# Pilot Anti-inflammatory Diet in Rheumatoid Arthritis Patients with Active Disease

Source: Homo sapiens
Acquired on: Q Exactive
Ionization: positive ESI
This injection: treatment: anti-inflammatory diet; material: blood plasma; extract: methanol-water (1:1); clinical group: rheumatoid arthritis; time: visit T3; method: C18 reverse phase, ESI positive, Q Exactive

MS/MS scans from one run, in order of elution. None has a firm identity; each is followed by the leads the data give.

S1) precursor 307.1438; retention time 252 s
- abundant (over 30%): 188.1069 [C12H14NO+ (loss of C7H5NO)] 204.1017 [C12H14NO2+ (loss of C7H5N)] 307.1441 [precursor]
- less abundant (10 to 30%): 148.0390 [C8H6NO2+ (loss of C11H13N)] 162.0555 [C9H8NO2+ (loss of C10H11N)] 172.1120 [C12H14N+ (loss of C7H5NO2)] 250.0730 [C15H10N2O2+•]
- low abundance (up to 10%): 146.0599 [C9H8NO+ (loss of C10H11NO)] 149.0473 214.0872 [C13H12NO2+ (loss of C6H7N)]
Result: Ion formula probably C19H19N2O2+.

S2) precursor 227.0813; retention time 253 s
- abundant (over 30%): 227.0814 [precursor]
- less abundant (10 to 30%): 133.0396 [C7H5N2O+ (loss of C6H6O)] 135.0804
- low abundance (up to 10%): 107.0493 [C7H7O+ (loss of C6H4N2O)] 108.0446 [C6H6NO+ (loss of C7H5NO)] 121.0287 [C7H5O2+ (loss of C6H6N2)] 182.0606 [C12H8NO+ (loss of CH3NO)] 198.0790 [C12H10N2O+•] 199.0862 [C12H11N2O+ (loss of CO)] 210.0551 [C13H8NO2+ (loss of NH3)]
Result: Ion C13H11N2O2+, likely [M+H]+ of C13H10N2O2; structure open.
Structure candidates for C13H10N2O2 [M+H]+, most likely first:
11% 8-hydroxy-5,11-dihydrobenzo[b][1,4]benzodiazepin-6-one, O=C1Nc2ccccc2Nc2ccc(O)cc21
5% 2-(4-hydroxyphenyl)-1H-indazol-3-one, O=c1c2ccccc2[nH]n1-c1ccc(O)cc1
4% 3-(4-hydroxyphenyl)-1H-benzimidazol-2-one, O=c1[nH]c2ccccc2n1-c1ccc(O)cc1
80% not listed

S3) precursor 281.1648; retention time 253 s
- abundant (over 30%): 281.1650 [precursor]
- less abundant (10 to 30%): 188.1073 [C12H14NO+ (loss of C6H7N)] 221.1068 [C15H13N2+ (loss of C3H8O)] 237.1025 [C15H13N2O+ (loss of C3H8)]
- low abundance (up to 10%): 59.9510 172.1125 [C12H14N+ (loss of C6H7NO)] 233.9415
Result: Ion C18H21N2O+, likely [M+H]+ of C18H20N2O; structure open.
